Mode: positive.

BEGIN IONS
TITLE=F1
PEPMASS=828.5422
828.5414 100 C44H79NO11P+ precursor
810.5305 4 C44H77NO10P+
664.4219 91 C33H63NO10P+
650.4397 31 C33H65NO9P+
184.0728 33
END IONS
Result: Tentative composition C44H79NO11P+. This scan alone may not settle the call. tR 2.7 min.
Chance of each structure for C44H78NO11P [M+H]+: CCCCCC=CCC1C(=CC2OC2CCCC(=O)OC(COC(=O)CCCCCCCCCCCCCCC)COP(=O)([O-])OCC[N+](C)(C)C)C(=O)CC1O 11%; CCC=CCC(O)C=CC1C2CC(OO2)C1CC=CCCCC(=O)OC(COC(=O)CCCCCCCCCCCCCCC)COP(=O)([O-])OCC[N+](C)(C)C 6%; something else 83%

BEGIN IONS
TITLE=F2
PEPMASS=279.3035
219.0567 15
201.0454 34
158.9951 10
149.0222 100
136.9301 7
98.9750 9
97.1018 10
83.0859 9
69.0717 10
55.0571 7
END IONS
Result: Composition C20H39+; not identified further. Some main peaks are unassigned, so the spectrum may be mixed. tR 2.7 min.

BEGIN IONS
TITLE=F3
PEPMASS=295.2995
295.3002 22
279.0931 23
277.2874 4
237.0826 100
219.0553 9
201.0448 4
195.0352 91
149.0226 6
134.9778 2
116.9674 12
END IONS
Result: Composition C20H39O+; not identified further. Possibly formed in the source. Some main peaks are unassigned, so the spectrum may be mixed. tR 2.7 min.

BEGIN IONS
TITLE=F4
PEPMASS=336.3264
336.3254 100 C22H42NO+ precursor
319.2991 47 C22H39O+
301.2886 17 C22H37+
295.2986 5 C20H39O+
237.0824 19
195.0349 14
147.1160 3 C11H15+
95.0861 3 C7H11+
81.0709 3 C6H9+
69.0715 3
END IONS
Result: Tentative composition C22H42NO+. tR 2.7 min.

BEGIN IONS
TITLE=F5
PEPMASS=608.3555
590.3811 3
550.3556 4
538.3875 98
520.3782 9 C27H55NO6P+
467.3372 100 C27H47O6+
449.3613 6 C28H49O4+
341.3048 16 C21H41O3+
282.2787 5 C18H36NO+
184.0730 42
END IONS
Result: Tentative composition C29H55NO10P+. This scan alone may not settle the call. tR 2.7 min.

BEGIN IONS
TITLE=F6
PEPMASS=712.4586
712.4558 100 C38H67NO9P+ precursor
608.3882 30 C37H55NO4P+
538.3868 4 C27H57NO7P+
467.3380 17 C27H47O6+
449.3647 1
341.3045 2 C21H41O3+
184.0728 24
END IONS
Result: A weak lead: PS 32:3, C38H68NO10P, [M+H-H2O]+. This scan alone may not settle the call. tR 2.8 min.

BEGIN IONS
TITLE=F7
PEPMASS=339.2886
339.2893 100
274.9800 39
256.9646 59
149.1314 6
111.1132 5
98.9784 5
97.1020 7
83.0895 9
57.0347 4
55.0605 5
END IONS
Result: Tentative composition C21H39O3+. This ion alone may not settle the call. tR 2.8 min.

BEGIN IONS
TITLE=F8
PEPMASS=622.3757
620.4413 2
492.3470 15 C25H51NO6P+
481.3532 32 C28H49O6+
438.4075 5
430.3877 7 C25H52NO4+
311.2953 4
184.0728 100
END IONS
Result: Tentative composition C30H57NO10P+. This scan alone may not settle the call. tR 2.8 min.

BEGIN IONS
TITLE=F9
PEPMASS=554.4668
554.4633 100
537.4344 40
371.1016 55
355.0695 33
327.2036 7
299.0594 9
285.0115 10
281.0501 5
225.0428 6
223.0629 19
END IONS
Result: Likely siloxane background ion. tR 3.0 min.

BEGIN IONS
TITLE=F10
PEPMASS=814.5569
814.5588 100 C44H81NO10P+ precursor
811.9794 1
796.5476 21 C44H79NO9P+
778.5069 1
655.4917 1
400.3787 4 C24H50NO3+
311.2940 4 C20H39O2+
184.0724 18
END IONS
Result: Tentative composition C44H81NO10P+. Likely class: Glycerophospholipids. tR 3.0 min.

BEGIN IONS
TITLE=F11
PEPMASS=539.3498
539.3472 100 C27H52N2NaO5S+ precursor
517.3727 7
517.2533 13
499.3563 18
387.3054 28
367.2809 48 C20H40NaO4+
327.2916 3
310.2747 9 C19H36NO2+
269.0045 2
195.0346 11 C9H9NO2S+•
END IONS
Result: Ion C27H52N2NaO5S+, likely [M+Na]+ of C27H52N2O5S; structure open. Likely class: Fatty Acyls. This ion alone may not settle the call. tR 3.2 min.

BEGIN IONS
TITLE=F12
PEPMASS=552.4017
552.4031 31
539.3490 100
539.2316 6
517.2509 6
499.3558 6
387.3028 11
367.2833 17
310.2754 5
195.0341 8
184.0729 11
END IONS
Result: Tentative composition C28H59NO7P+. This scan alone may not settle the call. Some main peaks are unassigned, so the spectrum may be mixed. tR 3.2 min.

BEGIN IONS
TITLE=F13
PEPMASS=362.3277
362.3270 6 C20H44NO4+ precursor
345.3001 54 C20H41O4+
327.2896 100 C20H39O3+
271.2628 7 C17H35O2+
253.2524 29 C17H33O+
195.0355 3
95.0855 4
85.1016 3
71.0871 4
57.0727 4
END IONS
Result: Probably MG 17:0, C20H40O4, as [M+NH4]+. tR 3.2 min.

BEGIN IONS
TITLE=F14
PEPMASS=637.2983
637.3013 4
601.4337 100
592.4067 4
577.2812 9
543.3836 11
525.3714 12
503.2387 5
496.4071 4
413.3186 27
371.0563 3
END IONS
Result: Composition C34H46NaO10+; not identified further. This scan alone may not settle the call. Some main peaks are unassigned, so the spectrum may be mixed. tR 3.2 min.

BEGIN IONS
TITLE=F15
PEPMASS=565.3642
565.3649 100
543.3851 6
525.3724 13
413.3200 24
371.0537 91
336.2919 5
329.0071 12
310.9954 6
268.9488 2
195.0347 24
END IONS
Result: Composition C29H54N2NaO5S+; not identified further. This ion alone may not settle the call. tR 3.3 min.

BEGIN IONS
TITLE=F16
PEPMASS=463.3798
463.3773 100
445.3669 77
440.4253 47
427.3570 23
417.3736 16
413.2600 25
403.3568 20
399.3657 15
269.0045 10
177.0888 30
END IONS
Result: Tentative composition C29H51O4+. tR 3.5 min.

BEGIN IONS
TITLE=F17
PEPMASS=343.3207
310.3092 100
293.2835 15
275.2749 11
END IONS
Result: Tentative composition C21H43O3+. Some main peaks are unassigned, so the spectrum may be mixed. tR 3.5 min.

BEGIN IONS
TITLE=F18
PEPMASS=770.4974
770.4965 100 C41H73NO10P+ precursor
752.4915 5
629.4781 17 C39H65O6+
524.4567 5
524.3715 12 C26H55NO7P+
507.4240 3 C28H59O7+
407.2448 3 C23H35O6+
310.3123 6 C20H40NO+
293.2126 2 C18H29O3+
184.0721 8
END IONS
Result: Tentative composition C41H73NO10P+. Likely class: Glycerophospholipids. tR 3.5 min.

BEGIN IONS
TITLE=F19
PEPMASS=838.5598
838.5574 100 C46H81NO10P+ precursor
820.5502 10 C46H79NO9P+
779.4850 5 C43H72O10P+
697.5059 2 C43H69O7+
679.4918 1
655.4921 4
619.6120 2
408.2777 1 C24H41O3P+•
310.3121 4 C20H40NO+
184.0728 10
END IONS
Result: Ion C46H81NO10P+, likely [M+H]+ of C46H80NO10P; structure open. Likely class: Glycerophospholipids. tR 3.6 min.

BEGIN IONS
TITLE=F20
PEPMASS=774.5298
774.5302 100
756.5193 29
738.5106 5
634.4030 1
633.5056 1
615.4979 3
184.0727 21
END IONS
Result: Precursor loses H2O to 756.5193, 2 H2O to 738.5106. tR 3.7 min.

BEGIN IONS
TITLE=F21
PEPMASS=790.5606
790.5603 100 C42H81NO10P+ precursor
788.0601 1
774.5322 2 C41H77NO10P+
772.5512 10 C42H79NO9P+
756.5212 1
754.5394 1 C42H77NO8P+
690.4721 2 C36H69NO9P+
650.4407 2 C33H65NO9P+
184.0735 15
END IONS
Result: Tentative composition C42H81NO10P+. Likely class: Glycerophospholipids. tR 3.7 min.

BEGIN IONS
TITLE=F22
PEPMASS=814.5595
814.5616 100 C44H81NO10P+ precursor
811.9800 1
796.5513 14 C44H79NO9P+
786.5992 1
786.5303 3 C42H77NO10P+
778.5243 1
673.5057 1 C41H69O7+
637.5612 1
184.0729 13
END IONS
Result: Tentative composition C44H81NO10P+. Likely class: Glycerophospholipids. tR 3.8 min.

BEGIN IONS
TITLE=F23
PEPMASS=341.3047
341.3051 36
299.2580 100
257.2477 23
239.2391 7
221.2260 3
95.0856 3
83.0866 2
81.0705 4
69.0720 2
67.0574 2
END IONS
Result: Formula candidates: C21H41O3+, score 0.83. Under C21H41O3+: peaks explained: 299.2580 C18H35O3+, 257.2477 C16H33O2+, 81.0705 C6H9+. Precursor loses C3H6 to 299.2580. tR 3.8 min.

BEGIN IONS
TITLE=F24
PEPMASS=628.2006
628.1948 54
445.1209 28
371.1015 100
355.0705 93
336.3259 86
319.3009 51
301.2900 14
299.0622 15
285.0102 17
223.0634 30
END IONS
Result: Likely siloxane background ion. tR 3.9 min.

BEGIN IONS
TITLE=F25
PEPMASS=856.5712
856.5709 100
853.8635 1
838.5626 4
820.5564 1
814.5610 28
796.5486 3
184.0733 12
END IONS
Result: Precursor loses H2O to 838.5626, C2H2O to 814.5610, C2H4O2 to 796.5486. tR 3.9 min.

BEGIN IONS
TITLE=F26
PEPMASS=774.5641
756.5402 90
740.5211 100 C41H75NO8P+
740.4286 9
738.4982 11
722.4828 8
633.5048 25
615.4968 25 C39H67O5+
369.3853 31
324.3253 21 C21H42NO+
184.0728 97
END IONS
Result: Ion C42H81NO9P+, likely [M+H]+ of C42H80NO9P; structure open. Likely class: Glycerophospholipids. tR 4.0 min.

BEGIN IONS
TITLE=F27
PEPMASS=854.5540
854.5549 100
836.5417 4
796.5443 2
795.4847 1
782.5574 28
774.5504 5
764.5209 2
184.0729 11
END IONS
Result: Ion C46H81NO11P+, likely [M+H]+ of C46H80NO11P; structure open. tR 4.0 min.

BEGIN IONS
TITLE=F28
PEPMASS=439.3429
439.3427 100 C26H47O5+ precursor
407.3678 20
395.3517 27 C25H47O3+
377.3578 26
361.3083 35 C24H41O2+
351.3258 82 C23H43O2+
333.3172 79 C23H41O+
317.3232 22
315.3042 45 C23H39+
182.9771 27
END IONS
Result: [M+H]+ of C26H46O5; a weak lead is CCCCCCCCCCCCCCCCCC=C1CC(CO)(COC(C)=O)OC1=O or something close to it. This scan alone may not settle the call. tR 4.0 min.
Chance of each structure for C26H46O5 [M+H]+: CCCCCCCCCCCCCCCCCC=C1CC(CO)(COC(C)=O)OC1=O 37%; something else 63%

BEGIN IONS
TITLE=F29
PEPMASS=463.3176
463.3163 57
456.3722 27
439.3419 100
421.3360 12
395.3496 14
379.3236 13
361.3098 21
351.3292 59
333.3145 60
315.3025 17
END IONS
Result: Tentative composition C29H44NaO3+. This ion alone may not settle the call. tR 4.0 min.

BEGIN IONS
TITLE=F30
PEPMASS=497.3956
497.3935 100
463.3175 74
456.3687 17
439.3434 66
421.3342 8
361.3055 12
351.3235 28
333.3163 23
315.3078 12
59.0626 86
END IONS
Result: Composition C28H53N2O5+; not identified further. This ion alone may not settle the call. tR 4.0 min.

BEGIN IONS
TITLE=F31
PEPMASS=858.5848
858.5855 100 C46H85NO11P+ precursor
840.5766 7 C46H83NO10P+
822.5646 1
796.5495 56 C44H79NO9P+
778.5363 2
184.0726 12
END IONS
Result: Ion C46H85NO11P+, likely [M+H]+ of C46H84NO11P; structure open. tR 4.1 min.
Chance of each structure for C46H84NO11P [M+H]+: CCCCCCCCCCCCCCCCCC(=O)OCC(COP(=O)([O-])OCC[N+](C)(C)C)OC(=O)CCCC=CCC1C2CC(OO2)C1C=CC(O)CCCCC 9%; CCC=CCC(O)C=CC1OC(O)CC(O)C1CC=CCCCC(=O)OC(COCCCCCCCCC=CCCCCCCCC)COP(=O)([O-])OCC[N+](C)(C)C 4%; CCCCCCCCC=CCCCCCCCCOCC(COP(=O)([O-])OCC[N+](C)(C)C)OC(=O)CCCC=CCC1C2CC(OO2)C1C=CC(CCCCC)OO 4%; something else 83%

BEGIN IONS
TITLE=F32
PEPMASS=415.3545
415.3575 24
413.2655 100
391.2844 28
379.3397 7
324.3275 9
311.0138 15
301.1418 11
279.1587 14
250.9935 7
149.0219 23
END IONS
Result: Tentative composition C28H47O2+. This scan alone may not settle the call. Some main peaks are unassigned, so the spectrum may be mixed. tR 4.1 min.

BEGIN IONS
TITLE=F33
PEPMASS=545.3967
545.3961 17 C29H57N2O5S+ precursor
527.3871 37 C29H55N2O4S+
449.3362 16 C26H45N2O4+
448.9933 5
415.3357 100 C23H47N2O2S+
415.2763 6
413.2671 42
391.2850 16
338.3054 22 C21H40NO2+
149.0738 12 C5H13N2OS+
END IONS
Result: Tentative composition C29H57N2O5S+. This scan alone may not settle the call. tR 4.1 min.

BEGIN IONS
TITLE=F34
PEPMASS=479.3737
479.3734 100 C29H51O5+ precursor
461.3626 20 C29H49O4+
419.3533 35 C27H47O3+
335.2580 6 C21H35O3+
321.2455 5
307.2265 7 C19H31O3+
293.2113 7 C18H29O3+
279.1938 7
165.0902 6 C10H13O2+
153.0539 15 C8H9O3+
END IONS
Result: Ion C29H51O5+, likely [M+H]+ of C29H50O5; structure open. tR 4.2 min.

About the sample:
Sample origin: Rattus norvegicus
Preparation in this study: Lipid extraction from supraspinatus muscle.
This injection: setting: left shoulder; material: supraspinatus muscle; health: rotator cuff tear; time: 30 days after surgery
Data set: Metabolomics Workbench ST000666 - GNPS - Rat Rotator Cuff Lipidomics
Tags: Metabolomics Workbench, ST000666, MS analysis
